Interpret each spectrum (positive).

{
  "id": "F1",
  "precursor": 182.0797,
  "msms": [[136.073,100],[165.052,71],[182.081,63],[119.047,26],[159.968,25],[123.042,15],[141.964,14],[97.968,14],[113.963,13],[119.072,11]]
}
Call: Losses from the precursor: NH3 to 165.052, CH2O2 to 136.073. No confident formula. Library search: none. tR 0.5 min.

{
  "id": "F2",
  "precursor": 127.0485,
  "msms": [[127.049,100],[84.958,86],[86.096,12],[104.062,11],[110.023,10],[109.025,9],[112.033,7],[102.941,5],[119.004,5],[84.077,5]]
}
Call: By mass alone: 110.023 C5H4NO2+. No confident formula. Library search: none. tR 0.6 min.

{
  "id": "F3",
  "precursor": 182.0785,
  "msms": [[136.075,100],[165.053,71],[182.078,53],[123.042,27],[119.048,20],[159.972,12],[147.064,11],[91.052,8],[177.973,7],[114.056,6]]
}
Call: Best ion formula, uncertain: C7H13NNaO3+. A better scan would help confirm this. tR 0.6 min.

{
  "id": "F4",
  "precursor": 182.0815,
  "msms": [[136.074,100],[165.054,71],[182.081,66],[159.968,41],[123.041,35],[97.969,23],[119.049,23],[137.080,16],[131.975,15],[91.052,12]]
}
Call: Losses from the precursor: NH3 to 165.054, CH2O2 to 136.074. No confident formula. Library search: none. tR 0.6 min.

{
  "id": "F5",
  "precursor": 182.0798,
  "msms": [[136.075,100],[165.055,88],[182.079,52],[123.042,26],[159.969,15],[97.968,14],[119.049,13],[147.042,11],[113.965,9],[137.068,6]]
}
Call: Likely Tyrosine, NC(Cc1ccc(O)cc1)C(=O)O (C9H11NO3, [M+H]+). Likely class: Carboxylic acids and derivatives. A better scan would help confirm this. Estimated probability 0.86. tR 0.6 min.
Ranked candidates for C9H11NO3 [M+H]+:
- Tyrosine, NC(Cc1ccc(O)cc1)C(=O)O (0.86)
- other (0.14)
Peak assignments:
- 119.049 C8H7O+ loss of CH5NO2
- 123.042 C7H7O2+ loss of C2H5NO
- 136.075 C8H10NO+ tyrosine immonium
- 147.042 C9H7O2+ loss of H2O + NH3
- 182.079 C9H12NO3+ precursor

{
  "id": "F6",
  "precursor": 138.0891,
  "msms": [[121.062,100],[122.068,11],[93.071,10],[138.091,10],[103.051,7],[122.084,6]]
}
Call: Best ion formula, uncertain: C6H13NNaO+. This ion alone may not settle the call. tR 0.7 min.

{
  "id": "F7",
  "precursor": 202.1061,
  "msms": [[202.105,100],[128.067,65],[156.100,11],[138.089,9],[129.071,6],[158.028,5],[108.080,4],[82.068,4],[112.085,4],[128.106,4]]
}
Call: Best ion formula, uncertain: C9H16NO4+. This spectrum alone may not be enough to confirm it. tR 0.7 min.

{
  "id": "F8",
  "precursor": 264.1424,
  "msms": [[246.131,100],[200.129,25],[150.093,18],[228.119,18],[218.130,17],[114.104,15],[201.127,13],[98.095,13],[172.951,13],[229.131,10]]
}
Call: Likely formula C11H21NO6 ([M+H]+, ion C11H22NO6+). Likely class: Carboxylic acids and derivatives. A better scan would help confirm this. Estimated probability 0.85. tR 0.7 min.
Ranked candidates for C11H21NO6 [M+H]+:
- CC(C)CC(NCC(=O)C(O)C(O)CO)C(=O)O (0.16)
- CC(C)CC(NCC1(O)OCC(O)C1O)C(=O)O (in silico) (0.04)
- other (0.80)
Peak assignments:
- 98.095 C6H12N+
- 228.119 C11H18NO4+ loss of 2 H2O
- 246.131 C11H20NO5+ loss of H2O

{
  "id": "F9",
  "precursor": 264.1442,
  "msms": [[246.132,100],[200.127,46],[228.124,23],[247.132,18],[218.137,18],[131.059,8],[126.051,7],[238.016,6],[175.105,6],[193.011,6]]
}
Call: Likely formula C11H21NO6 ([M+H]+, ion C11H22NO6+). Likely class: Carboxylic acids and derivatives. A better scan would help confirm this. Estimated probability 0.92. tR 0.7 min.
Ranked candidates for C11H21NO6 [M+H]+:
- CC(C)CC(NCC(=O)C(O)C(O)CO)C(=O)O (0.17)
- CC(C)CC(NCC1(O)OCC(O)C1O)C(=O)O (in silico) (0.05)
- other (0.78)
Peak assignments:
- 218.137 C10H20NO4+ loss of CH2O2
- 246.132 C11H20NO5+ loss of H2O

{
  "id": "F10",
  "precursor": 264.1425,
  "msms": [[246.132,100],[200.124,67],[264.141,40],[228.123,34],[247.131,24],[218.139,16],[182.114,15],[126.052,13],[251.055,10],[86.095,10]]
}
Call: Ion formula C11H22NO6+; adduct and structure open. A better scan would help confirm this. tR 0.7 min.

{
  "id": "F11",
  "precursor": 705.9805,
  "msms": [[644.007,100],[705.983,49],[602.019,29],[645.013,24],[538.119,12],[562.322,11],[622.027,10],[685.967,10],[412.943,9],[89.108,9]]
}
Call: No confident formula. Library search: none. tR 1.1 min.

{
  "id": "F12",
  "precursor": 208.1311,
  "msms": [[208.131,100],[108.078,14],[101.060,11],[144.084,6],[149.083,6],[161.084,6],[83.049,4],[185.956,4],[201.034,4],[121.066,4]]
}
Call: By mass alone: 101.060 C5H9O2+, 83.049 C5H7O+. No confident formula. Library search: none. tR 2.1 min.

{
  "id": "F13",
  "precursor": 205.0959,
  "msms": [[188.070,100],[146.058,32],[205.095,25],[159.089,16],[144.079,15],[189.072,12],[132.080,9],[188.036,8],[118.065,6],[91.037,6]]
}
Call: Ion formula C11H13N2O2+; adduct and structure open. A better scan would help confirm this. tR 2.1 min.

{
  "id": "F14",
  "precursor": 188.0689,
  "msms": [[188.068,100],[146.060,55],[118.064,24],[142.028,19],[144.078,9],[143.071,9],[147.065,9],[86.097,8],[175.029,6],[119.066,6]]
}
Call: Losses from the precursor: CO2 to 144.078. By mass alone: 118.064 C8H8N+. No confident formula. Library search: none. tR 2.2 min.

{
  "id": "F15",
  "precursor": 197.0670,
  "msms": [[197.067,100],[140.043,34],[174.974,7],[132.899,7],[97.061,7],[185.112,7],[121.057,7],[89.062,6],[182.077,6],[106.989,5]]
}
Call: Tentative formulas, best first: C7H9N4O3+ 0.17. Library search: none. tR 2.2 min.

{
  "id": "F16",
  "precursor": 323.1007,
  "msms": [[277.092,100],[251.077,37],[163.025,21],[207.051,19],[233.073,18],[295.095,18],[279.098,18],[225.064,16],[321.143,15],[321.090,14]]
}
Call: Likely CC(C)(C)c1onc(OCP(=O)(O)O)c1CC(N)C(=O)O (C11H19N2O7P, [M+H]+). Estimated probability 0.71. tR 2.2 min.
Ranked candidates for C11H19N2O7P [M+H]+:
- CC(C)(C)c1onc(OCP(=O)(O)O)c1CC(N)C(=O)O (0.71)
- other (0.29)
Peak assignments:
- 163.025 C4H8N2O3P+
- 207.051 C6H12N2O4P+
- 251.077 C8H16N2O5P+ loss of C3H4O2
- 277.092 C10H18N2O5P+ loss of CH2O2

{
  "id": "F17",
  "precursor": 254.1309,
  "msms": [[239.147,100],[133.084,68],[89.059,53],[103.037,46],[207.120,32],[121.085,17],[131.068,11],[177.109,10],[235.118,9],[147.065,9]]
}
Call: By mass alone: 103.037 C4H7O3+. No confident formula. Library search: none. tR 2.3 min.

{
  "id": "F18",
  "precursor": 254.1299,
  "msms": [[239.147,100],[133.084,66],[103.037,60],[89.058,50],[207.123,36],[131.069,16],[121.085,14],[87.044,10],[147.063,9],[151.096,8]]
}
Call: No confident formula. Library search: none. tR 2.3 min.

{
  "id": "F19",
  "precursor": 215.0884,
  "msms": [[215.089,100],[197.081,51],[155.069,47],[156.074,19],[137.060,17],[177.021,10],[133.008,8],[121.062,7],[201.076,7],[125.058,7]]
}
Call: No confident formula. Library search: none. tR 2.3 min.

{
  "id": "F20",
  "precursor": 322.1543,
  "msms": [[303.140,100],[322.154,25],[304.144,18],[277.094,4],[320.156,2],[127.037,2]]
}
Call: Best ion formula, uncertain: C19H20N3O2+. A better scan would help confirm this. tR 2.3 min.

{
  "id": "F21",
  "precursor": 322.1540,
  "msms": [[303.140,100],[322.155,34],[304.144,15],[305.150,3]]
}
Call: Best ion formula, uncertain: C19H20N3O2+. A better scan would help confirm this. tR 2.3 min.

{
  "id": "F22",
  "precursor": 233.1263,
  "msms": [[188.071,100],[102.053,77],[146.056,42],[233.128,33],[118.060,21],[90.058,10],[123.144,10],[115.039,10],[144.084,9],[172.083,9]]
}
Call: By mass alone: 102.053 C4H8NO2+. No confident formula. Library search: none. tR 2.3 min.

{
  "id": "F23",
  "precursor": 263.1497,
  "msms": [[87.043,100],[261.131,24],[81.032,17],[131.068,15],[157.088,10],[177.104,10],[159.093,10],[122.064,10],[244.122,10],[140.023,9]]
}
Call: Best ion formula, uncertain: C12H23O6+. A better scan would help confirm this. Estimated probability 0.71. tR 2.3 min.
Peak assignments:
- 81.032 C5H5O+
- 87.043 C4H7O2+
- 131.068 C6H11O3+

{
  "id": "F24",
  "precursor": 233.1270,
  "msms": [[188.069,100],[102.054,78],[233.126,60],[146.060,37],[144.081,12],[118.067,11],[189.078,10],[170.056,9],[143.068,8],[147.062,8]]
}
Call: [M+H]+ of C13H16N2O2; best candidate, uncertain: 2-(dimethylamino)-3-(1H-indol-3-yl)propanoic acid, CN(C)C(Cc1c[nH]c2ccccc12)C(=O)O. Likely class: Indoles and derivatives. A better scan would help confirm this. Estimated probability 0.58. tR 2.3 min.
Ranked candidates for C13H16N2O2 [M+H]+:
- 2-(dimethylamino)-3-(1H-indol-3-yl)propanoic acid, CN(C)C(Cc1c[nH]c2ccccc12)C(=O)O (0.58)
- other (0.42)
Peak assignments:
- 102.054 C4H8NO2+
- 188.069 C11H10NO2+ loss of C2H7N
- 189.078 C11H11NO2+•
- 233.126 C13H17N2O2+ precursor

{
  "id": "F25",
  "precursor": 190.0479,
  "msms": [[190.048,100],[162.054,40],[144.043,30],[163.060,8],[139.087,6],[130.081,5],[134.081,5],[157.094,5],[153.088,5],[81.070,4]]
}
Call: By mass alone: 81.070 C6H9+. No confident formula. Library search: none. tR 2.3 min.

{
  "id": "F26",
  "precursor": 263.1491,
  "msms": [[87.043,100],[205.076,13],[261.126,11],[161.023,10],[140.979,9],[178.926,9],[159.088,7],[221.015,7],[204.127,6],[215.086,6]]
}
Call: Best ion formula, uncertain: C12H23O6+. A better scan would help confirm this. Estimated probability 0.78. tR 2.3 min.
Peak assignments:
- 87.043 C4H7O2+

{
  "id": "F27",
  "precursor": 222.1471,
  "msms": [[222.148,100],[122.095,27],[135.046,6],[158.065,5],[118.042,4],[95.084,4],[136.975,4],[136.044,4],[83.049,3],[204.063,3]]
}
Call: By mass alone: 122.095 C8H12N+, 83.049 C5H7O+. No confident formula. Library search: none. tR 2.4 min.

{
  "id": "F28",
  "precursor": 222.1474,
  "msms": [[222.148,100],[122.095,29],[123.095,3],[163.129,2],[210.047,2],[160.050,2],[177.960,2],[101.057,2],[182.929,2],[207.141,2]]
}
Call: Best ion formula, uncertain: C13H20NO2+. A better scan would help confirm this. Estimated probability 0.75. tR 2.4 min.
Peak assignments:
- 122.095 C8H12N+
- 222.148 C13H20NO2+ precursor

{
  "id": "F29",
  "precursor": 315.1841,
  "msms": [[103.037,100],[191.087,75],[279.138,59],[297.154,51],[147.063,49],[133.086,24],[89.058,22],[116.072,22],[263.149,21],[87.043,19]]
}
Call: By mass alone: 103.037 C4H7O3+, 89.058 C4H9O2+, 87.043 C4H7O2+. Often a marker: 89.058 (polyethylene glycol unit); isomers are possible. No confident formula. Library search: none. tR 2.4 min.

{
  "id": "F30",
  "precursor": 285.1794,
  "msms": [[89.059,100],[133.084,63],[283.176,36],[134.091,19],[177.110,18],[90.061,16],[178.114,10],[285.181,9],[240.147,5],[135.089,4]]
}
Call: Best ion formula, uncertain: C14H25N2O4+. This ion alone may not settle the call. Estimated probability 0.55. tR 2.4 min.

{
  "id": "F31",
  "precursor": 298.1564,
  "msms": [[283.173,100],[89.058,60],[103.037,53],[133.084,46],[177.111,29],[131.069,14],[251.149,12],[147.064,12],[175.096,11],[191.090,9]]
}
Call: By mass alone: 89.058 C4H9O2+. Often a marker: 89.058 (polyethylene glycol unit); isomers are possible. No confident formula. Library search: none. tR 2.4 min.

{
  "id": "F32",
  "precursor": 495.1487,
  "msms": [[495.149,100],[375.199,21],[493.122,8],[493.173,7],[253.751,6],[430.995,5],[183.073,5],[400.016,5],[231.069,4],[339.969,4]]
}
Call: No confident formula. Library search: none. tR 2.5 min.

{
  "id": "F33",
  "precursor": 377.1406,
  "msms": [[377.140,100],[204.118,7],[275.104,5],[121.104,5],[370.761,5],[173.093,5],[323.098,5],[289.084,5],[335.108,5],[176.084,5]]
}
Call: Best ion formula, uncertain: C14H26NaO10+. A better scan would help confirm this. tR 2.5 min.

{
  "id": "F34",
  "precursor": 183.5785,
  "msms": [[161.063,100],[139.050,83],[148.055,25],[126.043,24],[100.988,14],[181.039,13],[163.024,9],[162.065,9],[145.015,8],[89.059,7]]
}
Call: No confident formula. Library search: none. tR 2.6 min.

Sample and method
Organism or sample type: Homo sapiens
MS platform: maXis
Study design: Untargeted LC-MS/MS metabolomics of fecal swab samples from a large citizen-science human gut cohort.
Clinical group: unhealthy (not otherwise specified)
Extract: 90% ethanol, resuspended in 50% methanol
Material: feces
Project: AmericanGut3K dataset
Accession: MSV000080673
